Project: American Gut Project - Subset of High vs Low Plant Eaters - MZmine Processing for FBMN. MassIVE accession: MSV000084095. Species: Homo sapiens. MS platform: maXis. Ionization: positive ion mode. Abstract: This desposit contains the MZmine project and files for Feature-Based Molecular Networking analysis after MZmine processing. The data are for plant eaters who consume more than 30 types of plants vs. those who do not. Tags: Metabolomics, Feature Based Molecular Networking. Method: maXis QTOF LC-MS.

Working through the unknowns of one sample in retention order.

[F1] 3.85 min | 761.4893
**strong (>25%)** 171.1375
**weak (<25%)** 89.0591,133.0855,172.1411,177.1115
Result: Tentatively CCCCCCCC(=O)OCCOCCOCCOCCOCCOCCOCCOCCOCCOCCOCCOCCOCCOCCO (C36H72O16, [M+H]+). Class: Fatty Acyls.
Assigned peaks: 89.0591: C4H9O2+; 133.0855: C6H13O3+; 171.1375: C10H19O2+; 177.1115: C8H17O4+
Structure candidates for C36H72O16 [M+H]+, most likely first: CCCCCCCC(=O)OCCOCCOCCOCCOCCOCCOCCOCCOCCOCCOCCOCCOCCOCCO: 0.70; CCCCC(CC)C(=O)OCCOCCOCCOCCOCCOCCOCCOCCOCCOCCOCCOCCOCCOCCO: 0.06; something else: 0.24

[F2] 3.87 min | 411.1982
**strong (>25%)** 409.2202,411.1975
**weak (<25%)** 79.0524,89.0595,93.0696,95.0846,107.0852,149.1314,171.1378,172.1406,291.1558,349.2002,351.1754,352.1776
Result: Likely formula C19H32O8 ([M+Na]+, ion C19H32NaO8+).
Assigned peaks: 89.0595: C4H9O2+; 93.0696: C7H9+; 95.0846: C7H11+; 107.0852: C8H11+; 149.1314: C11H17+; 171.1378: C10H19O2+; 291.1558: C15H24NaO4+; 351.1754: C17H28NaO6+ (C2H4O2 lost); 411.1975: precursor

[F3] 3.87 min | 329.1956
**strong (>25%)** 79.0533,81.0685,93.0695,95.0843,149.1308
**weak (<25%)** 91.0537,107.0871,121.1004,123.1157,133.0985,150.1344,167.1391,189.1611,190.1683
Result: Best ion formula, uncertain: C17H29O6+.
Assigned peaks: 79.0533: C6H7+; 81.0685: C6H9+; 91.0537: C7H7+; 93.0695: C7H9+; 95.0843: C7H11+; 121.1004: C9H13+; 123.1157: C9H15+; 149.1308: C11H17+
Structure candidates for C17H28O6 [M+H]+, most likely first: 2-(1-adamantylmethoxy)-6-(hydroxymethyl)oxane-3,4,5-triol, OCC1OC(OCC23CC4CC(CC(C4)C2)C3)C(O)C(O)C1O: 0.10; something else: 0.90

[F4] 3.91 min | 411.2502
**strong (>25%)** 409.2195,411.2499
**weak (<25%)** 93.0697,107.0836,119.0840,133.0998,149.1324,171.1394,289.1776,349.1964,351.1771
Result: Best ion formula, uncertain: C24H36NaO4+. Another ion of the same compound would help confirm this.

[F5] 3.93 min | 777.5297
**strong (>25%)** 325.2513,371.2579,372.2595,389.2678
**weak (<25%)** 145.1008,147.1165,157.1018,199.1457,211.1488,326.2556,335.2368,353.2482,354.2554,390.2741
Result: Ion formula C48H73O8+; adduct and structure open.

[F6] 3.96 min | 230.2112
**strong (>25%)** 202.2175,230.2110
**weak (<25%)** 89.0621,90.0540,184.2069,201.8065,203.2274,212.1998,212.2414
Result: Ion formula C13H28NO2+; adduct and structure open. This scan alone may not settle the call.

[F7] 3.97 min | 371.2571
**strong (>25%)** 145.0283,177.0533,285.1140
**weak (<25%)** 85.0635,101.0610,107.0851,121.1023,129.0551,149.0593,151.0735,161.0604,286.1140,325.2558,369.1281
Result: Ion formula C24H35O3+; adduct and structure open. This scan alone may not settle the call.
Assigned peaks: 85.0635: C5H9O+; 107.0851: C8H11+; 145.0283: C9H5O2+; 149.0593: C9H9O2+; 177.0533: C10H9O3+
Structure candidates, most likely first: 3,12-Diketocholanic acid, CC(CCC(=O)O)C1CCC2C3CCC4CC(=O)CCC4(C)C3CC(=O)C12C as [M+H-H2O]+: 0.31; 3-alpha-7-beta-12-keto, CC(CCC(=O)O)C1CCC2C3C(O)CC4CC(O)CCC4(C)C3CC(=O)C12C as [M+H-2H2O]+: 0.03; something else: 0.66

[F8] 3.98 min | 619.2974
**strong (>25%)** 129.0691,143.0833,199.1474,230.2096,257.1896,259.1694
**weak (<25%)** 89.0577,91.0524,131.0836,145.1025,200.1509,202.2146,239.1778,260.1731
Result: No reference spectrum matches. Formula: undetermined. Low-mass fragments fit 129.0691 C10H9+.

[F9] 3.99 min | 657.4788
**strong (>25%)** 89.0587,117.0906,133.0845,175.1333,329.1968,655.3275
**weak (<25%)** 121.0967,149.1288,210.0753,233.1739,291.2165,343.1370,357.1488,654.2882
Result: [M+H]+ of C33H68O12, probably PPG (11), CC(O)COC(C)COC(C)COC(C)COC(C)COC(C)COC(C)COC(C)COC(C)COC(C)COC(C)CO.

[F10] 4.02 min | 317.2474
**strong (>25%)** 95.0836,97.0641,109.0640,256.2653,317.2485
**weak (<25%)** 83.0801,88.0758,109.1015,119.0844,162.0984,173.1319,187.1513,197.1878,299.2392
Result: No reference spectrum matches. Formula: undetermined. Low-mass fragments fit 173.1319 C13H17+, 119.0844 C9H11+, 109.0640 C7H9O+, 97.0641 C6H9O+, 88.0758 C4H10NO+.

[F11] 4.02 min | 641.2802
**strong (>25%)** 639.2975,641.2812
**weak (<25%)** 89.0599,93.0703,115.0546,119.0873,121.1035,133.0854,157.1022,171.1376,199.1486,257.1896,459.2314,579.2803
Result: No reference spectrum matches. Formula: undetermined. Low-mass fragments fit 171.1376 C10H19O2+, 133.0854 C6H13O3+, 89.0599 C4H9O2+.

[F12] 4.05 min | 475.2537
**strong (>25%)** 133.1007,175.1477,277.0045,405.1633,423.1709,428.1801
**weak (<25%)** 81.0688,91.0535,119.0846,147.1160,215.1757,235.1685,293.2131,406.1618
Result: Best ion formula, uncertain: C23H39O10+. Another ion of the same compound would help confirm this.
Assigned peaks: 81.0688: C6H9+; 91.0535: C7H7+; 119.0846: C9H11+; 133.1007: C10H13+; 147.1160: C11H15+; 175.1477: C13H19+; 235.1685: C15H23O2+

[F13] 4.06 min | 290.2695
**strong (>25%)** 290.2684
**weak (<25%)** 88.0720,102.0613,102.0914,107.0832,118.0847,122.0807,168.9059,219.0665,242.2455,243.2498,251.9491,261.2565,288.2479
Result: Best ion formula, uncertain: C16H36NO3+. This scan alone may not settle the call.

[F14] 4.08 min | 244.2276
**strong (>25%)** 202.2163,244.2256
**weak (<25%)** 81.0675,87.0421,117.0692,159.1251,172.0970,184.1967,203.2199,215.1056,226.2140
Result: Likely formula C14H29NO2 ([M+H]+, ion C14H30NO2+). This scan alone may not settle the call.
Assigned peaks: 202.2163: C12H28NO+ (C2H2O lost); 244.2256: precursor

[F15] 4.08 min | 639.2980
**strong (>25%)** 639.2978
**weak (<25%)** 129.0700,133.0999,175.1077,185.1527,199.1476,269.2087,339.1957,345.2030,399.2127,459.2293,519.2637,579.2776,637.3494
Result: Best ion formula, uncertain: C30H48NaO13+.

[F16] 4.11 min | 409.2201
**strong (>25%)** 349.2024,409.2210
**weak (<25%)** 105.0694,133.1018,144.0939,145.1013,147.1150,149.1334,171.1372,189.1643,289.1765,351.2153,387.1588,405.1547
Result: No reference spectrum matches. Formula: undetermined. Low-mass fragments fit 171.1372 C10H19O2+, 105.0694 C8H9+.

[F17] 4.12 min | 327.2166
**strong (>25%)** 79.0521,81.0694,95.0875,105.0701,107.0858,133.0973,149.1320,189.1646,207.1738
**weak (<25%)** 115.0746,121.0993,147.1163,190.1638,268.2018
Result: Best ion formula, uncertain: C18H31O5+.

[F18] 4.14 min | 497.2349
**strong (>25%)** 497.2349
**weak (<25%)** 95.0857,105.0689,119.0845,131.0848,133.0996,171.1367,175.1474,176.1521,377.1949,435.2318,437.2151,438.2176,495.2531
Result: Best ion formula, uncertain: C23H38NaO10+.
Assigned peaks: 95.0857: C7H11+; 105.0689: C8H9+; 119.0845: C9H11+; 131.0848: C10H11+; 133.0996: C10H13+; 171.1367: C10H19O2+; 175.1474: C13H19+; 377.1949: C21H29O6+; 435.2318: C22H36NaO7+ (CH2O3 lost); 437.2151: C23H33O8+ (H5NaO2 lost); 497.2349: precursor

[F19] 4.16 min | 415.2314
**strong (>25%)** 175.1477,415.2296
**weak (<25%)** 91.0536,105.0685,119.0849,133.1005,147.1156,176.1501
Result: Likely formula C21H34O8 ([M+H]+, ion C21H35O8+).
Assigned peaks: 91.0536: C7H7+; 105.0685: C8H9+; 119.0849: C9H11+; 133.1005: C10H13+; 147.1156: C11H15+; 175.1477: C13H19+; 415.2296: precursor
Structure candidates for C21H34O8 [M+H]+, most likely first: CC(=O)OC(C)C=CC1=C(C)CC(OC2OC(CO)C(O)C(O)C2O)CC1(C)C (in silico): 0.11; something else: 0.89

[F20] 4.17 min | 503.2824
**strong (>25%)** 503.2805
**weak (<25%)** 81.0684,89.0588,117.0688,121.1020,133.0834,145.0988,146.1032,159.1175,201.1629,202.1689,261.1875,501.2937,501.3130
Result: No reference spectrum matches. Formula: undetermined. Low-mass fragments fit 117.0688 C9H9+, 89.0588 C4H9O2+. Possible markers: 89.0588 (polyethylene glycol unit).

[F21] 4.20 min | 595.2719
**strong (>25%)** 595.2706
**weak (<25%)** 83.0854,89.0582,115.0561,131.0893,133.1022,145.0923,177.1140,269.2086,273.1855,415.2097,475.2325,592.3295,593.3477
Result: Best ion formula, uncertain: C28H44NaO12+. This scan alone may not settle the call.

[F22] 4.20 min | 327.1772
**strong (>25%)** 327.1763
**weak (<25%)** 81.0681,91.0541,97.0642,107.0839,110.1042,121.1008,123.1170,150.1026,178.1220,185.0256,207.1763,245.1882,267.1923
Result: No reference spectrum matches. Formula: undetermined. Low-mass fragments fit 121.1008 C9H13+, 97.0642 C6H9O+, 91.0541 C7H7+. Possible markers: 91.0541 (benzyl or tropylium).

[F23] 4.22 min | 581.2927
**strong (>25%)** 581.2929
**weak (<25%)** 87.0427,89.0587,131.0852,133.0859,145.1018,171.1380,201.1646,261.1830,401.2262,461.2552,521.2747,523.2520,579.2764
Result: Best ion formula, uncertain: C28H46NaO11+. This scan alone may not settle the call.

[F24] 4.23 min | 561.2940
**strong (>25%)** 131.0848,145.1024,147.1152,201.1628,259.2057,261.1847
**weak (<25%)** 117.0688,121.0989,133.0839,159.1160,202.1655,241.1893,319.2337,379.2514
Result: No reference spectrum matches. Formula: undetermined. Low-mass fragments fit 159.1160 C12H15+, 131.0848 C10H11+, 117.0688 C9H9+.

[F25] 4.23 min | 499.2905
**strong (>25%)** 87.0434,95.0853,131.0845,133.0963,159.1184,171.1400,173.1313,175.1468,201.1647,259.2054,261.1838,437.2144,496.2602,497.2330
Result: Best ion formula, uncertain: C26H43O9+. This scan alone may not settle the call.

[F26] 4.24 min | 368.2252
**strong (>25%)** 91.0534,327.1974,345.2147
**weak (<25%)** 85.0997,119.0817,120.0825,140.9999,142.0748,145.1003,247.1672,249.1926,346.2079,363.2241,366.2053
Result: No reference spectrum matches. Formula: undetermined. Low-mass fragments fit 145.1003 C11H13+, 91.0534 C7H7+. Possible markers: 91.0534 (benzyl or tropylium).

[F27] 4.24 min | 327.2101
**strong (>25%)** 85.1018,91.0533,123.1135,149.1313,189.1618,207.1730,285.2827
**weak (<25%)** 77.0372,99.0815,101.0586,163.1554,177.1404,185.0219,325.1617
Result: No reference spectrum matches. Formula: undetermined. Low-mass fragments fit 149.1313 C11H17+, 91.0533 C7H7+. Possible markers: 91.0533 (benzyl or tropylium).

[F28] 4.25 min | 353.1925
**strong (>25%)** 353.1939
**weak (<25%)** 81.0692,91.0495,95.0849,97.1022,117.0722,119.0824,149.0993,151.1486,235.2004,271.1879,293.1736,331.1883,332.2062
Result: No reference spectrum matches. Formula: undetermined. Low-mass fragments fit 95.0849 C7H11+, 81.0692 C6H9+.

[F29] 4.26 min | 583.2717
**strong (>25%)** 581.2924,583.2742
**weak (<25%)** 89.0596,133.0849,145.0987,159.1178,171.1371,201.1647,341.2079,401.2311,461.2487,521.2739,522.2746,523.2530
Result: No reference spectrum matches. Formula: undetermined. Low-mass fragments fit 171.1371 C10H19O2+, 133.0849 C6H13O3+, 89.0596 C4H9O2+.
